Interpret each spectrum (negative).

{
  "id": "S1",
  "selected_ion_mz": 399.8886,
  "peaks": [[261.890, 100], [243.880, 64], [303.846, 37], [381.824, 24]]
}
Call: Likely inorganic or metal-containing ion.

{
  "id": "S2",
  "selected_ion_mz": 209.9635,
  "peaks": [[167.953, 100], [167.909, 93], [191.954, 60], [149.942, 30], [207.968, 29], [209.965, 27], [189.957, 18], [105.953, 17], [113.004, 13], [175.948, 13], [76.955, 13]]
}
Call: Likely inorganic or metal-containing ion.

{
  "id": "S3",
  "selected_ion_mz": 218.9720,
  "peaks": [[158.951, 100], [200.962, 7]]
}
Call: Likely inorganic or metal-containing ion.

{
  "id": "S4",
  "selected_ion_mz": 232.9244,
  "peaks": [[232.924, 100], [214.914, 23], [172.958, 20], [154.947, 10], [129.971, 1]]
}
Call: Likely inorganic or metal-containing ion.

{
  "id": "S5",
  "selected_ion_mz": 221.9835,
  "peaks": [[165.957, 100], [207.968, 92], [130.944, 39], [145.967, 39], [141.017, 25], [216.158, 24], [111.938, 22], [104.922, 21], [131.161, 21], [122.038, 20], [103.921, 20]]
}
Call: Likely inorganic or metal-containing ion.

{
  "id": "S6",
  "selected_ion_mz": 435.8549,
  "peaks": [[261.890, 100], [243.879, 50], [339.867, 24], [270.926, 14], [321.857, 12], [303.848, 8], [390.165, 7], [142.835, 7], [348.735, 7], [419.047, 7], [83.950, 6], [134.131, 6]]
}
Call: Likely inorganic or metal-containing ion.

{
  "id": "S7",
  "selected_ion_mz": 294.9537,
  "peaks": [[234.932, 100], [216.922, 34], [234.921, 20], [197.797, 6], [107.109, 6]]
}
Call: Likely inorganic or metal-containing ion.

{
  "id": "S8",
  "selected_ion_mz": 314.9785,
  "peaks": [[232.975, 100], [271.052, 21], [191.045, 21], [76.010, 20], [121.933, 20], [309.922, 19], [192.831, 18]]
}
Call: Likely inorganic or metal-containing ion.

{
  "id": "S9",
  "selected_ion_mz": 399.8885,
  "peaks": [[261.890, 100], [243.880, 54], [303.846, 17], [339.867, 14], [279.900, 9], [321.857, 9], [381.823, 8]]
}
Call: Likely inorganic or metal-containing ion.

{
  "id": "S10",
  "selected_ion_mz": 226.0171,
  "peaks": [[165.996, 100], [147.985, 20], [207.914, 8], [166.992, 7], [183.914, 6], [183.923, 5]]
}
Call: Losses from the precursor: C2H4O2 to 165.996. Ranked ion formulas (unconfirmed): C9H8NO4S- (46% of fragment height). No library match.

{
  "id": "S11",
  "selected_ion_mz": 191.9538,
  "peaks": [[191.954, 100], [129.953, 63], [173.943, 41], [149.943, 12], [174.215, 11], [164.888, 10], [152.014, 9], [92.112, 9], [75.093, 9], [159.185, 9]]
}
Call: Losses from the precursor: H2O to 173.943, C2H2O to 149.943. Formula: undetermined. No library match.

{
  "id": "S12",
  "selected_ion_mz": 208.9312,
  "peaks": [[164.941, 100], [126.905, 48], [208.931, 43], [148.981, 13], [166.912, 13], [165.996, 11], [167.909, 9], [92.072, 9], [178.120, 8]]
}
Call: Losses from the precursor: CO2 to 164.941. Formula: undetermined. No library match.

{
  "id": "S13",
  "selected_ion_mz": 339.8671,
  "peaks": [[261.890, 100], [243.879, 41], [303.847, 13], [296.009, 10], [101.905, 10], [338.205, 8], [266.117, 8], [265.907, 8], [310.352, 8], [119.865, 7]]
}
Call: Likely inorganic or metal-containing ion.

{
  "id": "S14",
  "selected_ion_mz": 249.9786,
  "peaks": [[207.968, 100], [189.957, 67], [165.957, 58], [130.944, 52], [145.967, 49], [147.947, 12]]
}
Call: Likely inorganic or metal-containing ion.

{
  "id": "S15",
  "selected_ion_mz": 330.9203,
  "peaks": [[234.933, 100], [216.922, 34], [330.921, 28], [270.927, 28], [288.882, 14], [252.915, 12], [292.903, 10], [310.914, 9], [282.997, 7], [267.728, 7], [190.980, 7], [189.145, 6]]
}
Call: Likely inorganic or metal-containing ion.

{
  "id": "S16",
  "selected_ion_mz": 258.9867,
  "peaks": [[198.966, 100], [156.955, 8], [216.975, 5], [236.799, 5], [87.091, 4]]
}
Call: Likely inorganic or metal-containing ion.

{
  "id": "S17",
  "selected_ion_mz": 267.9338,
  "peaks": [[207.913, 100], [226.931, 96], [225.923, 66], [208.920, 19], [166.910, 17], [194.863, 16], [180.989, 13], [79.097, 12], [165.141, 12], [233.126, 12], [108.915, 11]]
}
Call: Losses from the precursor: C2H2O to 225.923, C2H4O2 to 207.913. Formula: undetermined. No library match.

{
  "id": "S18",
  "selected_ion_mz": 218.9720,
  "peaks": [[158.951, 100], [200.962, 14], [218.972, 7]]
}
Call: Likely inorganic or metal-containing ion.

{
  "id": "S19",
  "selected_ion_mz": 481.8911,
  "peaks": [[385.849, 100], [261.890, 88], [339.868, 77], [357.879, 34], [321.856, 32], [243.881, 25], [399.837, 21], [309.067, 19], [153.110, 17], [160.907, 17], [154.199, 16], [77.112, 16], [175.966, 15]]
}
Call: Likely inorganic or metal-containing ion.

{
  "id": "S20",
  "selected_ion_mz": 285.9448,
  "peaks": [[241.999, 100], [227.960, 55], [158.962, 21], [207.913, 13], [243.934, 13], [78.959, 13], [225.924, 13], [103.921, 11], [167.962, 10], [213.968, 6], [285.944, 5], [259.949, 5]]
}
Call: Likely inorganic or metal-containing ion.

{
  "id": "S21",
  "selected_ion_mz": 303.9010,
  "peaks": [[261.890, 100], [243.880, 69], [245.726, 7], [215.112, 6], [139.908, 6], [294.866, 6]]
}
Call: Likely inorganic or metal-containing ion.

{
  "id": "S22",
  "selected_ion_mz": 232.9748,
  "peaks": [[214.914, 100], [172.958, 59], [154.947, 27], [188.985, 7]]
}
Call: Likely inorganic or metal-containing ion.
